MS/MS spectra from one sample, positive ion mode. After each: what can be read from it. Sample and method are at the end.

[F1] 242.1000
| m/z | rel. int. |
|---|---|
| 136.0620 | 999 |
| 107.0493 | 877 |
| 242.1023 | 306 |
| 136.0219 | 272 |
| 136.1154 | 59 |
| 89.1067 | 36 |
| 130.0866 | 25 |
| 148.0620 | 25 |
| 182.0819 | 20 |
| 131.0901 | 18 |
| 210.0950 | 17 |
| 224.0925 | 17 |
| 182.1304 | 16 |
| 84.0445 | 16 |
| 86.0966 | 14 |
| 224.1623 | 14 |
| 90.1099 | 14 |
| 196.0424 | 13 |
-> Tentative composition C9H17NNaO5+. This scan alone may not settle the call. Retention 2.9 min.

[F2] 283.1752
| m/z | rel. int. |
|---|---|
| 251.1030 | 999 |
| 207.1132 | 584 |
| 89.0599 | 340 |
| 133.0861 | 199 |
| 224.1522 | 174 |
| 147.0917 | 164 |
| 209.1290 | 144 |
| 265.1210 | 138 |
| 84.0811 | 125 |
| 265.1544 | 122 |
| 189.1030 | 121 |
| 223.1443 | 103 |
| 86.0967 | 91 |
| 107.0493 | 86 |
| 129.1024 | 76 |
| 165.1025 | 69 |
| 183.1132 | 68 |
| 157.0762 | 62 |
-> By mass alone: 165.1025 C9H13N2O+, 147.0917 C9H11N2+, 133.0861 C6H13O3+, 129.1024 C6H13N2O+, 89.0599 C4H9O2+, 86.0967 C5H12N+, 84.0811 C5H10N+. Possible markers: 133.0861 (polyethylene glycol unit), 89.0599 (polyethylene glycol unit). No confident formula. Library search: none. Retention 2.9 min.

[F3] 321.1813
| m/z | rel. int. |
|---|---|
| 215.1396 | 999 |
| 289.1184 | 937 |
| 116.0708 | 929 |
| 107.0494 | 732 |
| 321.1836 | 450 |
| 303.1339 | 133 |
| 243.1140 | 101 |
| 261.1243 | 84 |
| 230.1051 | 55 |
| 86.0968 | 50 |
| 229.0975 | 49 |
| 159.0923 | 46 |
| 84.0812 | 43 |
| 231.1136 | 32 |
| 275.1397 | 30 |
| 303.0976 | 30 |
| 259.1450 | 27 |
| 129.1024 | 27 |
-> By mass alone: 116.0708 C5H10NO2+, 107.0494 C7H7O+. No confident formula. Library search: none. Retention 3.0 min.

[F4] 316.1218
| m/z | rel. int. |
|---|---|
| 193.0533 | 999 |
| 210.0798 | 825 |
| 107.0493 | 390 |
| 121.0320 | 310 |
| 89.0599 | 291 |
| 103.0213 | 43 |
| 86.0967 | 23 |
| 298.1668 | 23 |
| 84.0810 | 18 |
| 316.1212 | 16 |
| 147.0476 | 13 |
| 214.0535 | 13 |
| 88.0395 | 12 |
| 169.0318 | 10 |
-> C14H22NO5S+; most likely C14H21NO5S as [M+H]+. No structure assigned. Retention 3.0 min.
Assigned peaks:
89.0599: C4H9O2+
103.0213: C4H7OS+
107.0493: C7H7O+
121.0320: C4H9O2S+
193.0533: C7H13O4S+
210.0798: C7H16NO4S+
316.1212: C14H22NO5S+ precursor

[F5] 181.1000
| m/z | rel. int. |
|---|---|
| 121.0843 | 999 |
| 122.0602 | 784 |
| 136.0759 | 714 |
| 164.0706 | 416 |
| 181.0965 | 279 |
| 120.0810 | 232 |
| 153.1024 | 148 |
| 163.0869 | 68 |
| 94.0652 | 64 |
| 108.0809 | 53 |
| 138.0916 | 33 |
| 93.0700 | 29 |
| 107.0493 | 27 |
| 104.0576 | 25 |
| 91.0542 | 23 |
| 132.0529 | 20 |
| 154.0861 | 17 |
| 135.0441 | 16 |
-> Composition C9H13N2O2+; not identified further. Retention 3.0 min.
Assigned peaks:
94.0652: C6H8N+
108.0809: C7H10N+
120.0810: C8H10N+
122.0602: C7H8NO+
136.0759: C8H10NO+
153.1024: C8H13N2O+
163.0869: C9H11N2O+
164.0706: C9H10NO2+
181.0965: C9H13N2O2+ precursor

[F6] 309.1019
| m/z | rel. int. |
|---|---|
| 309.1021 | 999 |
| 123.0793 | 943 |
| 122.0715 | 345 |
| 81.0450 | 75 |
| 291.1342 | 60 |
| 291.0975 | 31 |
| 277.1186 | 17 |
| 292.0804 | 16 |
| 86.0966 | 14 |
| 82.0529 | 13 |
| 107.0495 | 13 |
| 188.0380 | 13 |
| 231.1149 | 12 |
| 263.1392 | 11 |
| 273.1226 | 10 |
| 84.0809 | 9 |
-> Tentative composition C13H17N4O3S+. Retention 3.0 min.
Chance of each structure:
0.30 cycotiamine, CC(=C1CCOC(=O)S1)N(C=O)Cc1cnc(C)nc1N as [M+H]+
0.06 Cc1ncc(C[n+]2csc(CCOC(=O)O)c2C)c(N)n1 as [M]+ (in silico)
0.64 other
Assigned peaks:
81.0450: C4H5N2+
122.0715: C6H8N3+
123.0793: C6H9N3+•
309.1021: C13H17N4O3S+ precursor

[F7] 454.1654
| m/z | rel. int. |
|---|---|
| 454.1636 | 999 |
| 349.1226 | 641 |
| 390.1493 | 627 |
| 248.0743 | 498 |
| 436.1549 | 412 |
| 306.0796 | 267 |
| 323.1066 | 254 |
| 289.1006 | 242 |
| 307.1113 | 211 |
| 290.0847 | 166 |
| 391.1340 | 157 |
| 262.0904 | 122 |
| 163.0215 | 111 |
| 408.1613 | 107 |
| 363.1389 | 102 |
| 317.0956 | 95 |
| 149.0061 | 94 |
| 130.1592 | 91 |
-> Neutral losses: H2O to 436.1549, CH2O2 + H2O to 390.1493. By mass alone: 130.1592 C8H20N+. Ranked ion formulas (unconfirmed): C20H28N3O7S+ (96% of fragment height). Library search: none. Retention 3.0 min.

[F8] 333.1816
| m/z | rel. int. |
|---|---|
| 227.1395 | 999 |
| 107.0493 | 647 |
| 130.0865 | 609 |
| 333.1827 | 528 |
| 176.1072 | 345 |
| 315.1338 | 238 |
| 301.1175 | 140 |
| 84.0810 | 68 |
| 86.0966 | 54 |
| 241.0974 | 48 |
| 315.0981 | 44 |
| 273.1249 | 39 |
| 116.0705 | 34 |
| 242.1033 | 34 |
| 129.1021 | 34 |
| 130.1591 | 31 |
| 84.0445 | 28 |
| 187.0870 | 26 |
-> C18H25N2O4+; most likely C18H24N2O4 as [M+H]+. No structure assigned. Retention 3.0 min.
Assigned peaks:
84.0810: C5H10N+
86.0966: C5H12N+
107.0493: C7H7O+
130.0865: C6H12NO2+
176.1072: C11H14NO+
227.1395: C11H19N2O3+
333.1827: C18H25N2O4+ precursor

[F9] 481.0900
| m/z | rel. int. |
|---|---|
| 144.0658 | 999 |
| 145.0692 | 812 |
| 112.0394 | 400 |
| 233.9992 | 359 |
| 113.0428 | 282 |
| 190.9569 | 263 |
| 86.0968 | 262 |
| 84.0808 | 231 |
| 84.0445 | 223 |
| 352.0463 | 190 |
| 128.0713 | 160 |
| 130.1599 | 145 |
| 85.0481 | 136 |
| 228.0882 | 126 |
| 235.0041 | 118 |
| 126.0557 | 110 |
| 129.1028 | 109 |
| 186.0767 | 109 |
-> Neutral losses: C5H7NO3 to 352.0463. By mass alone: 144.0658 C6H10NO3+, 129.1028 C6H13N2O+, 112.0394 C5H6NO2+, 86.0968 C5H12N+, 84.0808 C5H10N+, 84.0445 C4H6NO+. Possible markers: 86.0968 (leucine or isoleucine immonium), 84.0808 (lysine or pipecolate immonium), 84.0445 (glutamate or glutamine fragment). No confident formula. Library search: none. Retention 3.0 min.

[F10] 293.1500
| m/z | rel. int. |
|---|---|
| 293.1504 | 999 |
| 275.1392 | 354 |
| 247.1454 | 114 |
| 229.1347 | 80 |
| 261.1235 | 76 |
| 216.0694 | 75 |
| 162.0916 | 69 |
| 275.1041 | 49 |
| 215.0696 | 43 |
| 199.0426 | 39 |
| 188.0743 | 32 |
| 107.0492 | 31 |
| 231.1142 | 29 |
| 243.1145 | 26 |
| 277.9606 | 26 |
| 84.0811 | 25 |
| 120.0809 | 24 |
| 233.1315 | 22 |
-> C15H21N2O4+; most likely C15H20N2O4 as [M+H]+. No structure assigned. Retention 3.0 min.
Assigned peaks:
84.0811: C5H10N+
107.0492: C7H7O+
120.0809: C8H10N+
162.0916: C10H12NO+
215.0696: C13H11O3+
229.1347: C14H17N2O+
247.1454: C14H19N2O2+
261.1235: C14H17N2O3+
275.1392: C15H19N2O3+
293.1504: C15H21N2O4+ precursor

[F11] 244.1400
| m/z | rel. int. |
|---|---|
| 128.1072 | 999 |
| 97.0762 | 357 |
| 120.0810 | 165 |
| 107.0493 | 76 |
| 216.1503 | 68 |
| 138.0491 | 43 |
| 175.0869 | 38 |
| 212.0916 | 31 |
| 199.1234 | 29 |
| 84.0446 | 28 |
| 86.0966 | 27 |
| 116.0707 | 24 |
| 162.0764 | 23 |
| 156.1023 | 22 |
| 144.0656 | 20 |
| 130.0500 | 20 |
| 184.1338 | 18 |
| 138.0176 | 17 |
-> By mass alone: 97.0762 C5H9N2+. Ranked ion formulas (unconfirmed): C9H18N5O3+ (71% of fragment height). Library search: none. Retention 3.0 min.

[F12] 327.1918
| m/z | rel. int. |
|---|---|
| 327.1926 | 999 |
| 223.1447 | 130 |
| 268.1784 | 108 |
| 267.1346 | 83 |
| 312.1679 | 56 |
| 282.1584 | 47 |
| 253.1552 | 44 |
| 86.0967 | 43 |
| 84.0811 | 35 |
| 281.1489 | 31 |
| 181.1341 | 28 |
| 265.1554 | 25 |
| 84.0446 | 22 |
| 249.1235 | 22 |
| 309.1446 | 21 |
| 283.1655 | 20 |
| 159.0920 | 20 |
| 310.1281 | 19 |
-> Tentative composition C16H27N2O5+. Retention 3.1 min.
Assigned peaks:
84.0446: C4H6NO+
84.0811: C5H10N+
86.0967: C5H12N+
159.0920: C10H11N2+
181.1341: C10H17N2O+
223.1447: C12H19N2O2+
249.1235: C13H17N2O3+
253.1552: C13H21N2O3+
265.1554: C14H21N2O3+
267.1346: C13H19N2O4+
268.1784: C14H24N2O3+•
282.1584: C14H22N2O4+•
283.1655: C14H23N2O4+
312.1679: C15H24N2O5+•
327.1926: C16H27N2O5+ precursor

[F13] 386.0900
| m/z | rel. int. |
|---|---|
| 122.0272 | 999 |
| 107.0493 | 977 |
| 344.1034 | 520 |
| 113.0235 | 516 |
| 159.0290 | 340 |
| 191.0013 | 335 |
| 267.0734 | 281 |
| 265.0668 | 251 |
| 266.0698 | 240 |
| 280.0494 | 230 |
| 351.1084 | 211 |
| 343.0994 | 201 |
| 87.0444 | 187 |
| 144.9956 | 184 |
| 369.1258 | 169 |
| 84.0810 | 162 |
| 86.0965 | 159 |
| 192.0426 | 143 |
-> By mass alone: 159.0290 C6H7O5+, 113.0235 C5H5O3+, 107.0493 C7H7O+, 87.0444 C4H7O2+, 86.0965 C5H12N+, 84.0810 C5H10N+. Possible markers: 86.0965 (leucine or isoleucine immonium), 84.0810 (lysine or pipecolate immonium). No confident formula. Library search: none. Retention 3.1 min.

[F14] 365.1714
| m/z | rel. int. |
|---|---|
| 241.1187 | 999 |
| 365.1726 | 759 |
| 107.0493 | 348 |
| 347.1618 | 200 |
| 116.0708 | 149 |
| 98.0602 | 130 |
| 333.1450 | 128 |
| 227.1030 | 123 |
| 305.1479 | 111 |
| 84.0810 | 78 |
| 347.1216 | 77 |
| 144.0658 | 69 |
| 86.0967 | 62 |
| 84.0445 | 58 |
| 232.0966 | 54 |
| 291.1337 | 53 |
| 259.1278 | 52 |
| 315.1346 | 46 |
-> Neutral losses: H2O to 347.1618, CH4O to 333.1450. Ranked ion formulas (unconfirmed): C18H25N2O6+ (78% of fragment height). Top candidate: [M+H]+ of C18H24N2O6. If C18H25N2O6+: fragment formulas: 333.1450 C17H21N2O5+, 315.1346 C17H19N2O4+, 291.1337 C15H19N2O4+, 241.1187 C11H17N2O4+, 232.0966 C13H14NO3+, 227.1030 C10H15N2O4+, 144.0658 C6H10NO3+, 116.0708 C5H10NO2+, 107.0493 C7H7O+, 98.0602 C5H8NO+, 86.0967 C5H12N+, 84.0810 C5H10N+, 84.0445 C4H6NO+. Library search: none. Retention 3.1 min.

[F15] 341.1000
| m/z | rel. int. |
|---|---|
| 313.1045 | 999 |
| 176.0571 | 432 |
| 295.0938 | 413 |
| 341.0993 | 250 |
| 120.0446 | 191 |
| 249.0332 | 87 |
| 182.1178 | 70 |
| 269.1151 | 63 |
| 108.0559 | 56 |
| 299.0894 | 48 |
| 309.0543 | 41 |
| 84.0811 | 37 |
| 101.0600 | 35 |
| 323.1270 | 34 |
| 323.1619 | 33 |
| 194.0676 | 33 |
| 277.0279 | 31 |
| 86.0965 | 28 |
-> [M+H]+ of C15H12N6O4; best candidate, uncertain: Nc1nc2ncc(CN(C=O)c3ccc(C(=O)O)cc3)nc2c(=O)[nH]1. Retention 3.1 min.
Chance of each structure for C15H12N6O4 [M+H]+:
0.53 Nc1nc2ncc(CN(C=O)c3ccc(C(=O)O)cc3)nc2c(=O)[nH]1
0.05 Nc1nc2ncc(CNc3ccc(C(=O)C(=O)O)cc3)nc2c(=O)[nH]1
0.42 other
Assigned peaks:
108.0559: C5H6N3+
120.0446: C7H6NO+
176.0571: C7H6N5O+
269.1151: C13H13N6O+
295.0938: C14H11N6O2+
299.0894: C13H11N6O3+
313.1045: C14H13N6O3+
341.0993: C15H13N6O4+ precursor

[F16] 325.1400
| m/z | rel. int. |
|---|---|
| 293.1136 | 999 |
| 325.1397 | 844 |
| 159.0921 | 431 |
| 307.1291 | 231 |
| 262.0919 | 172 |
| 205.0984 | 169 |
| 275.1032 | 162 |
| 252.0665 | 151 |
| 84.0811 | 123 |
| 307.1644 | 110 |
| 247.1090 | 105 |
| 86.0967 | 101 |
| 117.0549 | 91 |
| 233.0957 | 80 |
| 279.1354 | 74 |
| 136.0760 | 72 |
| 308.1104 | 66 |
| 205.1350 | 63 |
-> Tentative composition C15H21N2O6+. Retention 3.1 min.
Assigned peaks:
84.0811: C5H10N+
86.0967: C5H12N+
117.0549: C5H9O3+
136.0760: C8H10NO+
159.0921: C10H11N2+
247.1090: C13H15N2O3+
275.1032: C14H15N2O4+
293.1136: C14H17N2O5+
307.1291: C15H19N2O5+
325.1397: C15H21N2O6+ precursor

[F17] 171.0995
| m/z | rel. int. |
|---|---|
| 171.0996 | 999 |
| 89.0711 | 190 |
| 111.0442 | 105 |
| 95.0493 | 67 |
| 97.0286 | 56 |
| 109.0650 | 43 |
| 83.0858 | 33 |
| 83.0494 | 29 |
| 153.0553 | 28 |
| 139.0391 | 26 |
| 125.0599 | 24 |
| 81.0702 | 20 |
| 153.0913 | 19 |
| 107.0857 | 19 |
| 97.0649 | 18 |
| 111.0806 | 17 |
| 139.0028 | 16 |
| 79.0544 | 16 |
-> Composition C7H16NaO3+; not identified further. This ion alone may not settle the call. Retention 3.1 min.

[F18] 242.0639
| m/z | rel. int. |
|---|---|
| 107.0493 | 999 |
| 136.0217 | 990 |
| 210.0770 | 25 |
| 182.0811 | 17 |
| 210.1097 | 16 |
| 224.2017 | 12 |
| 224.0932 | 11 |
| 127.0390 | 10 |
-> Tentatively 4-(1,3-benzothiazol-3-ium-3-ylmethyl)phenol, Oc1ccc(C[n+]2csc3ccccc32)cc1 or a related isomer (C14H12NOS, [M]+). Retention 3.1 min.
Chance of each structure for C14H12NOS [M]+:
0.39 4-(1,3-benzothiazol-3-ium-3-ylmethyl)phenol, Oc1ccc(C[n+]2csc3ccccc32)cc1
0.04 Oc1ccccc1C[n+]1csc2ccccc21 (in silico)
0.57 other
Assigned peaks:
107.0493: C7H7O+
136.0217: C7H6NS+

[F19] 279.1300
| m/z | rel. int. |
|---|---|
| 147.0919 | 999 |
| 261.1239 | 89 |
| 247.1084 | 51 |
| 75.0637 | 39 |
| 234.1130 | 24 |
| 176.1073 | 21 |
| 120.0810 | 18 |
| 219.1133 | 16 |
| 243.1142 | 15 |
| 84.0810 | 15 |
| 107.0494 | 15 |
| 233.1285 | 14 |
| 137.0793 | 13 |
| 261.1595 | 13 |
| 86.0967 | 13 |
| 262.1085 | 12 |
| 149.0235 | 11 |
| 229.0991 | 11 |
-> Ranked ion formulas (unconfirmed): C9H19N4O6+ (50% of fragment height). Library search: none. Retention 3.1 min.

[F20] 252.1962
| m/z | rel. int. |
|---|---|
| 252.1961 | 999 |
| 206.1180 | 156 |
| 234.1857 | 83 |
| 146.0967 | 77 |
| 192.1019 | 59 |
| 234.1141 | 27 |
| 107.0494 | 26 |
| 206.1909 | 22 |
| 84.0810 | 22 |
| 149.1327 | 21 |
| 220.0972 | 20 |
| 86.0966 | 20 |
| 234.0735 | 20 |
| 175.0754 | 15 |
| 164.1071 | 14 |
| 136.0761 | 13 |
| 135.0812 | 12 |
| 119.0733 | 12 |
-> Tentative composition C15H26NO2+. Retention 3.2 min.

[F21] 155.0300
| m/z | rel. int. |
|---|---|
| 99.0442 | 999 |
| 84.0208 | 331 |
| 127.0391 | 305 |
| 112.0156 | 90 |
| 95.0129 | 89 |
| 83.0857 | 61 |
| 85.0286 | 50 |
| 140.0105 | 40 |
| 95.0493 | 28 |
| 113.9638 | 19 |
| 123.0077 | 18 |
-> By mass alone: 99.0442 C5H7O2+. No confident formula. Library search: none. Retention 3.2 min.

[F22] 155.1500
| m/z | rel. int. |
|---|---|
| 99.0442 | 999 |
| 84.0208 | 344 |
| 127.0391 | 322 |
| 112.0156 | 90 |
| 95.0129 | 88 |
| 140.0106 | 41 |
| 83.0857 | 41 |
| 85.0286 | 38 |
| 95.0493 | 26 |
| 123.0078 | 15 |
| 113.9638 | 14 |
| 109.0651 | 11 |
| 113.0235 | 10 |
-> No confident formula. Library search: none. Retention 3.2 min.

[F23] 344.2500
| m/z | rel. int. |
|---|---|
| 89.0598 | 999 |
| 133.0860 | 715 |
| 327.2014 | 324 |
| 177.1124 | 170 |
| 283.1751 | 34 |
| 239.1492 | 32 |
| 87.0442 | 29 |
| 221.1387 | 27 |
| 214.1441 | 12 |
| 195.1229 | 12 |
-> By mass alone: 133.0860 C6H13O3+, 89.0598 C4H9O2+. Possible markers: 133.0860 (polyethylene glycol unit), 89.0598 (polyethylene glycol unit). No confident formula. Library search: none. Retention 3.2 min.

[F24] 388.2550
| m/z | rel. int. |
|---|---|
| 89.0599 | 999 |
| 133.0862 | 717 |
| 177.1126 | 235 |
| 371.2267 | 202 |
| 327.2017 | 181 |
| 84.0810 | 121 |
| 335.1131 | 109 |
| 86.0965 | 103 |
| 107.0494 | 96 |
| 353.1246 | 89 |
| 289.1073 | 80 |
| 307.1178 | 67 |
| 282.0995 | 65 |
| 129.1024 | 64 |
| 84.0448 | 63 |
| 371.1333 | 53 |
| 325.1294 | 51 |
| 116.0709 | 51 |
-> [M+NH4]+ of C16H34O9, probably Octaethylene glycol, OCCOCCOCCOCCOCCOCCOCCOCCO. Class: Organooxygen compounds. Retention 3.2 min.
Chance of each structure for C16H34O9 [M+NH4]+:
0.84 Octaethylene glycol, OCCOCCOCCOCCOCCOCCOCCOCCO
0.16 other
Assigned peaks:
89.0599: C4H9O2+ (piece *CCOCCO)
107.0494: C7H7O+
133.0862: C6H13O3+ (piece *CCOCCOCCO)
177.1126: C8H17O4+ (piece *CCOCCOCCOCCO)
327.2017: C14H31O8+ (piece *OCCOCCOCCOCCOCCOCCOCCO)
371.2267: C16H35O9+

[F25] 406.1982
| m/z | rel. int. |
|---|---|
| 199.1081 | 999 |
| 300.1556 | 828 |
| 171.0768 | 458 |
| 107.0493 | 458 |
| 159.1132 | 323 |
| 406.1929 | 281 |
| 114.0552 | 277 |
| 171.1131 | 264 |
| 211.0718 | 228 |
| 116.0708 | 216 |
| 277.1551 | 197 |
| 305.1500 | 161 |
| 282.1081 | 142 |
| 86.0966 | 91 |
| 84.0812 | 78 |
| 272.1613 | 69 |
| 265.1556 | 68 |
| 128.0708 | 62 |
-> Neutral losses: C5H7NO3 to 277.1551. By mass alone: 171.1131 C8H15N2O2+, 171.0768 C7H11N2O3+, 159.1132 C7H15N2O2+, 128.0708 C6H10NO2+, 116.0708 C5H10NO2+, 114.0552 C5H8NO2+, 107.0493 C7H7O+, 86.0966 C5H12N+, 84.0812 C5H10N+. Ranked ion formulas (unconfirmed): C20H28N3O6+ (92% of fragment height). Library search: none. Retention 3.2 min.

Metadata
Source given for the study: environmental samples
Acquired on: Q Exactive
Material: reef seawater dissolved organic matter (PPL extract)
Setting: coral reef, Moorea
Extract: solid-phase extraction (PPL)
Dataset: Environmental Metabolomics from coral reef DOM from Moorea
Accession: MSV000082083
